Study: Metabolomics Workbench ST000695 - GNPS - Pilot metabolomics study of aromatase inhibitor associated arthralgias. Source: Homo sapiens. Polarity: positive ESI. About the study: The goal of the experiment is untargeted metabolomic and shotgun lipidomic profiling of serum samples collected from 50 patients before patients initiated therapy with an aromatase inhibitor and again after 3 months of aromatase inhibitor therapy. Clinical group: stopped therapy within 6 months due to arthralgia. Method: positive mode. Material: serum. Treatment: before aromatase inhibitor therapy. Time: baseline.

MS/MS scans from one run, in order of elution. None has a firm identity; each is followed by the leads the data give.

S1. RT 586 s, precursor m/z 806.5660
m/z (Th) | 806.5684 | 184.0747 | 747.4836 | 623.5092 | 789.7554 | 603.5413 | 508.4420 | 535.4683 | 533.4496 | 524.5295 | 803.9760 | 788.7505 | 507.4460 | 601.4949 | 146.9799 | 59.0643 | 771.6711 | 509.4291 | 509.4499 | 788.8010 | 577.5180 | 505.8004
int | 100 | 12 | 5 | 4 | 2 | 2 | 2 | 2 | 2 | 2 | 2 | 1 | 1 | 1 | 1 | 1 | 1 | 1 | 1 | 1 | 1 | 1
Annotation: C46H81NO8P+; most likely C46H80NO8P as [M+H]+. No structure assigned.
Fragment ions: m/z 806.5684 C46H81NO8P+ (precursor); m/z 601.4949 C35H70O5P+; m/z 577.5180 C37H69O4+; m/z 507.4460 C35H57NO+•

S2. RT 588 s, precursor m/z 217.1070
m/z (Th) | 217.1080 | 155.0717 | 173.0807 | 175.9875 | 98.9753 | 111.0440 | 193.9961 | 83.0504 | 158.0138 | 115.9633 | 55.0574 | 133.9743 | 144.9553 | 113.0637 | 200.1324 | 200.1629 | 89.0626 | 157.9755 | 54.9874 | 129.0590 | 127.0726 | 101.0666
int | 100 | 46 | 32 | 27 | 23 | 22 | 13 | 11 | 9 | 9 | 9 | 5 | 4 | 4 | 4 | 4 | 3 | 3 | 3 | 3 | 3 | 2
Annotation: Best ion formula, uncertain: C10H17O5+. This spectrum alone may not be enough to confirm it.

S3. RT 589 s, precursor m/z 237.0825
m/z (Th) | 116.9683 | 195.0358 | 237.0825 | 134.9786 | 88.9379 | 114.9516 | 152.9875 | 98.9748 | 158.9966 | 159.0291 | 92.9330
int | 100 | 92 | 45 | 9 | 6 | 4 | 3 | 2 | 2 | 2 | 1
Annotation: Probably not a sample metabolite as such: calcium adduct ion, CaC8H21O3S+.

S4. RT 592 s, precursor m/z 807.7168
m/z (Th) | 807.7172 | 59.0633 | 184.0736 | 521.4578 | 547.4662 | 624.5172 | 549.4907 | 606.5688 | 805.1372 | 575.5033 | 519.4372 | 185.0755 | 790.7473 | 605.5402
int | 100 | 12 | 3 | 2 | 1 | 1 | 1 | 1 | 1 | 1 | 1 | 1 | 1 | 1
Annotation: Best ion formula, uncertain: C49H95N2O6+. This ion alone may not settle the call.

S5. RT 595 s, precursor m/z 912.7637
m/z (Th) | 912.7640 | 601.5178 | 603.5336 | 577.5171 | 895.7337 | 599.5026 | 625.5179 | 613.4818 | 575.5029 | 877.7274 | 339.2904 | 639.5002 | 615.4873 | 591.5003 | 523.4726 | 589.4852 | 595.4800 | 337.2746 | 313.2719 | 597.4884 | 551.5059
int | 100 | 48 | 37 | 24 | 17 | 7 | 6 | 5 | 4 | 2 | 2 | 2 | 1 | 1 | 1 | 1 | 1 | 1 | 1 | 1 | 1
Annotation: Best ion formula, uncertain: C57H102NO7+.
Fragment ions: m/z 912.7640 C57H102NO7+ (precursor); m/z 895.7337 C57H99O7+ loss of NH3; m/z 877.7274 C57H97O6+ loss of H2O + NH3; m/z 625.5179 C41H69O4+; m/z 613.4818 C39H65O5+; m/z 603.5336 C39H71O4+; m/z 601.5178 C39H69O4+; m/z 599.5026 C39H67O4+; m/z 577.5171 C37H69O4+; m/z 575.5029 C37H67O4+; m/z 339.2904 C21H39O3+

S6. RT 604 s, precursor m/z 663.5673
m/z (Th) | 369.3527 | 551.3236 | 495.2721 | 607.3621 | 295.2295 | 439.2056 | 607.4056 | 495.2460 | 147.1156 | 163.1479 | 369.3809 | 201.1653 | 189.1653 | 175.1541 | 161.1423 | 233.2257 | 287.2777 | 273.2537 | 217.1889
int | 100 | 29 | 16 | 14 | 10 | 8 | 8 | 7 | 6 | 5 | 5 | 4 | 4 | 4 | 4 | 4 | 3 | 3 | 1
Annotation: Best ion formula, uncertain: C45H75O3+.
Fragment ions: m/z 369.3527 C27H45+; m/z 201.1653 C15H21+; m/z 189.1653 C14H21+; m/z 163.1479 C12H19+

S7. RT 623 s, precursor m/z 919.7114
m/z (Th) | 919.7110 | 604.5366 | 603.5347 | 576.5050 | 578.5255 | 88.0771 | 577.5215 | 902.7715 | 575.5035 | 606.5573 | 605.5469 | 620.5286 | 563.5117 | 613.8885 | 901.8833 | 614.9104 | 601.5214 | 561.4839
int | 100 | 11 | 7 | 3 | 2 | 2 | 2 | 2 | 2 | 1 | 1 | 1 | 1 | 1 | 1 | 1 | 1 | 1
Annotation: Best ion formula, uncertain: C57H100KO6+.
Fragment ions: m/z 919.7110 C57H100KO6+ (precursor); m/z 620.5286 C41H73KO+•; m/z 604.5366 C41H73K+•; m/z 603.5347 C39H71O4+; m/z 601.5214 C39H69O4+; m/z 577.5215 C37H69O4+; m/z 576.5050 C39H69K+•; m/z 575.5035 C37H67O4+; m/z 561.4839 C38H66K+

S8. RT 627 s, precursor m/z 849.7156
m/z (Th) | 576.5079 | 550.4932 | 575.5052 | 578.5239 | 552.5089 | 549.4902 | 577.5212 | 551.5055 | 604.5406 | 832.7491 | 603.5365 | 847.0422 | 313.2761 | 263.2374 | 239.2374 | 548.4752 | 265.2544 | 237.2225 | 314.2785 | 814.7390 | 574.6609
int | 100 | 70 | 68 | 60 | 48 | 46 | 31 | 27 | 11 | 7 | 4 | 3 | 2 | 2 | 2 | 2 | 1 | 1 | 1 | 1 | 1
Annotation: Best ion formula, uncertain: C52H97O8+.
Fragment ions: m/z 604.5406 C39H72O4+•; m/z 603.5365 C39H71O4+; m/z 577.5212 C37H69O4+; m/z 576.5079 C37H68O4+•; m/z 575.5052 C37H67O4+; m/z 551.5055 C35H67O4+; m/z 549.4902 C35H65O4+

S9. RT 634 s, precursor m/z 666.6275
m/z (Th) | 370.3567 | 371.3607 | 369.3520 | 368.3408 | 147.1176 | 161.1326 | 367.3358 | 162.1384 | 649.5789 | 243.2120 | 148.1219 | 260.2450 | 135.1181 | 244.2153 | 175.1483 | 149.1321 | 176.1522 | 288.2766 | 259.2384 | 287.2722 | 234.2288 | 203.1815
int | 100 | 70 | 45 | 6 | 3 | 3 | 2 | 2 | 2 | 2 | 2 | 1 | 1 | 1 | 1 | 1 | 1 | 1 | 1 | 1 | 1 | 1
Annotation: Best ion formula, uncertain: C46H81O2+. What was isolated is the M+1 isotope of that ion.

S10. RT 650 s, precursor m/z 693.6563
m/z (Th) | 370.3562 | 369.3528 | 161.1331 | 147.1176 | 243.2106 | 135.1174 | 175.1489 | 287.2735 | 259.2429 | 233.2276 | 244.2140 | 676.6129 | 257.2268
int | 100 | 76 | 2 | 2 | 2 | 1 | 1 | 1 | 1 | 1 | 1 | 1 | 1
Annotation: Best ion formula, uncertain: C48H85O2+.

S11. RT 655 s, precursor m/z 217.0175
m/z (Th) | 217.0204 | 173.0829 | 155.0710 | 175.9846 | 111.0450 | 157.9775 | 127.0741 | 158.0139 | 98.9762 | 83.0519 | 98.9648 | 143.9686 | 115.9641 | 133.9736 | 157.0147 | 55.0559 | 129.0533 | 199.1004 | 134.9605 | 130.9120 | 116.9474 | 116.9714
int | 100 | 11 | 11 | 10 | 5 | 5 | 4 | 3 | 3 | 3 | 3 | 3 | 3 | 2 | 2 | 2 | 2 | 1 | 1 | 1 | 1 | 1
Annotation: Low-mass fragments fit 111.0450 C6H7O2+. No formula scored well. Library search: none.

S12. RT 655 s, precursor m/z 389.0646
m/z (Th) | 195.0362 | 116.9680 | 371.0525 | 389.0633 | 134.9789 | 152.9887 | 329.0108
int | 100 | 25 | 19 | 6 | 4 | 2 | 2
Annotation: Possibly a dimer of the ion at 195.0362. No formula scored well. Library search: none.

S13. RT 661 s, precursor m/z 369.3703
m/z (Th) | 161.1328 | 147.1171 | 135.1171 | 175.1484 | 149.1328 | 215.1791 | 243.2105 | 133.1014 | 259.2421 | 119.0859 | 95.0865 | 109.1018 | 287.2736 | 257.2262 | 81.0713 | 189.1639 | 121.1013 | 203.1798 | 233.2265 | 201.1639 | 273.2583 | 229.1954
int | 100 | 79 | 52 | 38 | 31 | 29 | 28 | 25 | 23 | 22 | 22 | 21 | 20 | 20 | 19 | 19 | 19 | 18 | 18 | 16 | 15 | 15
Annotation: Low-mass fragments fit 161.1328 C12H17+, 149.1328 C11H17+, 147.1171 C11H15+, 135.1171 C10H15+, 133.1014 C10H13+, 121.1013 C9H13+, 119.0859 C9H11+, 109.1018 C8H13+, 95.0865 C7H11+. Tentative formulas, best first: C24H49O2+ 0.15. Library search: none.

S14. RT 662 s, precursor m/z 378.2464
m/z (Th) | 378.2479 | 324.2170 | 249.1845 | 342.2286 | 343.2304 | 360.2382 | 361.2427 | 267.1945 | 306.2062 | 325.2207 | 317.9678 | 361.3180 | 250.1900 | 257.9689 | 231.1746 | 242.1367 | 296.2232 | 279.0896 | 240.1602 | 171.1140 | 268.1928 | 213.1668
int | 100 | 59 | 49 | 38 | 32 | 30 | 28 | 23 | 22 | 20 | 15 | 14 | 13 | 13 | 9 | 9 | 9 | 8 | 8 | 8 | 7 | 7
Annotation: Best ion formula, uncertain: C18H36NO7+. This scan alone may not settle the call.
Fragment ions: m/z 378.2479 C18H36NO7+ (precursor); m/z 360.2382 C18H34NO6+ loss of H2O; m/z 342.2286 C18H32NO5+ loss of 2 H2O; m/z 324.2170 C18H30NO4+ loss of 3 H2O; m/z 306.2062 C18H28NO3+ loss of H8O4; m/z 296.2232 C17H30NO3+ loss of CH6O4; m/z 268.1928 C15H26NO3+; m/z 267.1945 C16H27O3+; m/z 249.1845 C16H25O2+; m/z 231.1746 C16H23O+

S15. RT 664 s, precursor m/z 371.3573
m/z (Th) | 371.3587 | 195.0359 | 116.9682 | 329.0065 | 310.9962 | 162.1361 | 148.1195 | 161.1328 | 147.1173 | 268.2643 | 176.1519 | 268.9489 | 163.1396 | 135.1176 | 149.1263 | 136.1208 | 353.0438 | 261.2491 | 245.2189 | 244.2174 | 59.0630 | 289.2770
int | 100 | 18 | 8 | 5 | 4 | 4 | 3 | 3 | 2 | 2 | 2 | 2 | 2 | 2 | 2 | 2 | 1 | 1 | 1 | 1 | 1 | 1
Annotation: Low-mass fragments fit 161.1328 C12H17+, 147.1173 C11H15+, 135.1176 C10H15+. No formula scored well. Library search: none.

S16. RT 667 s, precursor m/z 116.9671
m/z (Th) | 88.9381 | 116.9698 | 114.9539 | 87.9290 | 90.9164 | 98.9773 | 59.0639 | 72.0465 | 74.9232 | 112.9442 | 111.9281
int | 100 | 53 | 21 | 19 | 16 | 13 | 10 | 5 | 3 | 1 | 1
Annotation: Reads as inorganic or metal-containing ion.

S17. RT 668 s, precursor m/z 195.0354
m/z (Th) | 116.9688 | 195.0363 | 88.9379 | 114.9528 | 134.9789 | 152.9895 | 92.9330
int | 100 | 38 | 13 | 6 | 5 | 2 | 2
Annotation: Reads as inorganic or metal-containing ion.

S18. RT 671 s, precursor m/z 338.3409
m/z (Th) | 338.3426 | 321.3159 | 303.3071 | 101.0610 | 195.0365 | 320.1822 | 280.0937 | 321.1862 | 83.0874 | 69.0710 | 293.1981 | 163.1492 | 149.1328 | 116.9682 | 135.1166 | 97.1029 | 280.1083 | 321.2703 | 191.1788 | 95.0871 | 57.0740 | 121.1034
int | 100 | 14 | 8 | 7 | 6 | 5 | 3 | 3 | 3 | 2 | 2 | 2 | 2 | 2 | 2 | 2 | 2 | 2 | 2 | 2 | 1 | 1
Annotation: Ion formula C22H44NO+; adduct and structure open.

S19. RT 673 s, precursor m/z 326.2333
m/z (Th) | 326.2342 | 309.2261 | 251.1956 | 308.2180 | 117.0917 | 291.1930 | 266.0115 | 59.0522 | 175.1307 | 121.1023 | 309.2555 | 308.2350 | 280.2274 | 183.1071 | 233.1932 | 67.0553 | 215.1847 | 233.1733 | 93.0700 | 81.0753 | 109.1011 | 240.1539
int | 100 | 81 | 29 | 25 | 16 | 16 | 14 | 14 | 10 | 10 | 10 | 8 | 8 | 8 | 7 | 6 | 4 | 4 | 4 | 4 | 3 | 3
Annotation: Best ion formula, uncertain: C18H32NO4+. This scan alone may not settle the call.

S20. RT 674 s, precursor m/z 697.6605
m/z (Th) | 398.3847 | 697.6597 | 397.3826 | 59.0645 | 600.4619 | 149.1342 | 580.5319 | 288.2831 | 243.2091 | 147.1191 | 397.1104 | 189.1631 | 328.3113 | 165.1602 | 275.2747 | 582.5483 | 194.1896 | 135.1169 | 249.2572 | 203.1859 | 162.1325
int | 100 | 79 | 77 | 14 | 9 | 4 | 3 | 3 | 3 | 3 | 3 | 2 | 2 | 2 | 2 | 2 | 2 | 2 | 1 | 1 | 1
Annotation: Tentative formulas, best first: C46H85N2O2+ 0.70. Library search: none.

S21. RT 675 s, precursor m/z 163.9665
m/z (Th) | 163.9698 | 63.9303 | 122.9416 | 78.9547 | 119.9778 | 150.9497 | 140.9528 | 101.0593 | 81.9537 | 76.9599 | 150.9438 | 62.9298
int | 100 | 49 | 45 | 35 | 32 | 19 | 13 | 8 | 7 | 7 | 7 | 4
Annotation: Reads as inorganic or metal-containing ion.

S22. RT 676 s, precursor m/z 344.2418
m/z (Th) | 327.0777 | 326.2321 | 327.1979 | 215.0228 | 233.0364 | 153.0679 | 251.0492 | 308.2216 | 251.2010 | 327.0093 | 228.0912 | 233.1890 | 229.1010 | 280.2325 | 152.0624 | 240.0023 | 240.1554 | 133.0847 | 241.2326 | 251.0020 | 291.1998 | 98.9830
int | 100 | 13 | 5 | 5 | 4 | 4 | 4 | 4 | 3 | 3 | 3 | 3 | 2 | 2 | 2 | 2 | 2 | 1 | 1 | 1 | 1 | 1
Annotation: Best ion formula, uncertain: C18H34NO5+. This ion alone may not settle the call. Much of the strong signal is not assigned to this ion.
